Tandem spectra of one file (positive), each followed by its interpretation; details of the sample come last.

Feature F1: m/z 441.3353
149.0962[999] C10H13O+
155.0104[414]
98.9842[384]
95.0854[218] C7H11+
189.1272[210] C13H17O+
105.0699[175] C8H9+
81.0698[173] C6H9+
67.0543[156] C5H7+
93.0699[156] C7H9+
107.0854[143] C8H11+
72.0809[141]
119.0855[139] C9H11+
121.1012[120] C9H13+
109.1012[111] C8H13+
145.1017[108] C11H13+
133.1009[107] C10H13+
161.1321[107] C12H17+
55.0546[104] C4H7+
57.0335[95] C3H5O+
69.0699[94] C5H9+
177.0549[86] C10H9O3+
131.0858[85] C10H11+
Call: Tentative composition C29H45O3+. Observed at 6.7 min.

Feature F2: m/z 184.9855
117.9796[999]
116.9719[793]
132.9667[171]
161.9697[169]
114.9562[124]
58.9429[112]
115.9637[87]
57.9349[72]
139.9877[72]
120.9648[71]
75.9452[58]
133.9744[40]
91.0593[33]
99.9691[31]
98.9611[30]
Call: Likely inorganic or metal-containing ion. Observed at 6.8 min.

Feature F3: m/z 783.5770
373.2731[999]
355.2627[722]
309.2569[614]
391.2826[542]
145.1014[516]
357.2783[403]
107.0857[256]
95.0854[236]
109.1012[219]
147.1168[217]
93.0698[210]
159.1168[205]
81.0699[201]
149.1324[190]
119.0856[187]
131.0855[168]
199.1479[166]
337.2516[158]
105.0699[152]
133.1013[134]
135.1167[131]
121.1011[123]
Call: Fragments with one fitting formula: 159.1168 C12H15+, 149.1324 C11H17+, 147.1168 C11H15+, 145.1014 C11H13+, 135.1167 C10H15+, 133.1013 C10H13+, 131.0855 C10H11+, 121.1011 C9H13+, 119.0856 C9H11+, 109.1012 C8H13+, 107.0857 C8H11+, 105.0699 C8H9+, 95.0854 C7H11+, 93.0698 C7H9+, 81.0699 C6H9+. No formula scored well. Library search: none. Observed at 6.9 min.

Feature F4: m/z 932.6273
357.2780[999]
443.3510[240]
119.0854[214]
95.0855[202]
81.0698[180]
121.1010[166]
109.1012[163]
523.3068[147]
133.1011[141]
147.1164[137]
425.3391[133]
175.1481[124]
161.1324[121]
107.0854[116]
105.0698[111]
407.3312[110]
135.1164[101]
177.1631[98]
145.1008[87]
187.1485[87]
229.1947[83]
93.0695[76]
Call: Fragments with one fitting formula: 161.1324 C12H17+, 147.1164 C11H15+, 145.1008 C11H13+, 135.1164 C10H15+, 133.1011 C10H13+, 121.1010 C9H13+, 119.0854 C9H11+, 109.1012 C8H13+, 107.0854 C8H11+, 105.0698 C8H9+, 95.0855 C7H11+, 93.0695 C7H9+, 81.0698 C6H9+. No formula scored well. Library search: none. Observed at 6.9 min.

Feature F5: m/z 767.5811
357.2779[999] C24H37O2+
81.0698[158] C6H9+
339.2687[151] C24H35O+
95.0853[146] C7H11+
107.0854[130] C8H11+
147.1170[126] C11H15+
133.1012[114] C10H13+
105.0697[112] C8H9+
109.1010[99] C8H13+
93.0699[88] C7H9+
135.1166[86] C10H15+
121.1013[79] C9H13+
215.1794[75] C16H23+
161.1323[74] C12H17+
119.0855[68] C9H11+
195.1379[59] C12H19O2+
221.1540[57] C14H21O2+
175.1479[55] C13H19+
321.2589[53]
79.0541[52] C6H7+
261.1839[52] C17H25O2+
55.0543[49] C4H7+
Call: [M+H]+ of C48H78O7; a weak lead is CC(CCC(=O)OC1CCC2(C)C(CCC3C2CC(O)C2(C)C(C(C)CCC(=O)O)CCC32)C1)C1CCC2C3CCC4CC(O)CCC4(C)C3CC(O)C12C or something close to it. Class: Steroids and steroid derivatives. Observed at 6.9 min.

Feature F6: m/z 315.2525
279.2314[999] C18H31O2+ loss of 2 H2O
203.1276[990] C10H19O4+
81.0698[935] C6H9+
95.0854[881] C7H11+
121.1011[731] C9H13+
69.0699[670] C5H9+
139.1117[619] C9H15O+
67.0542[568] C5H7+
93.0698[509] C7H9+
79.0541[362] C6H7+
55.0544[314] C4H7+
259.1898[303] C14H27O4+ loss of C4H8
109.1010[269] C8H13+
261.2207[256] C18H29O+ loss of 3 H2O
97.1010[254] C7H13+
107.0854[212] C8H11+
97.0647[187] C6H9O+
297.2424[158] C18H33O3+ loss of H2O
123.1168[151] C9H15+
83.0854[149] C6H11+
131.0854[127] C10H11+
71.0492[120] C4H7O+
Call: Tentatively the lipid FA 18:1;O2 (C18H34O4, [M+H]+). Observed at 6.9 min.

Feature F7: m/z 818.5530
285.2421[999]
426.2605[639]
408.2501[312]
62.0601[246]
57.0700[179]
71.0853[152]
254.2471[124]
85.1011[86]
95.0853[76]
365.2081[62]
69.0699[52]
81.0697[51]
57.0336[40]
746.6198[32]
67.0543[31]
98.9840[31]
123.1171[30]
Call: Fragments with one fitting formula: 95.0853 C7H11+, 85.1011 C6H13+, 81.0697 C6H9+, 71.0853 C5H11+, 69.0699 C5H9+, 62.0601 C2H8NO+, 57.0700 C4H9+. No formula scored well. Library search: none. Observed at 6.9 min.

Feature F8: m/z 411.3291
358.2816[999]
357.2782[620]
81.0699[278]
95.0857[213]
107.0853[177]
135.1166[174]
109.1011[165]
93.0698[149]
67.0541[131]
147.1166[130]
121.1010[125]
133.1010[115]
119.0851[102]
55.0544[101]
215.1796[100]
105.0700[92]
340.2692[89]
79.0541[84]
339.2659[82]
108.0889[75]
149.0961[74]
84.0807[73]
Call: Tentative composition C24H44NO4+. The selected precursor is its M+1 isotope peak. Observed at 6.9 min.

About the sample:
Species: Mus musculus
Instrument: Q Exactive
Extract: 70% methanol
Genotype: heterozygous Baat knockout
Material: feces
Project: BAAT knockout mouse metabolome
MassIVE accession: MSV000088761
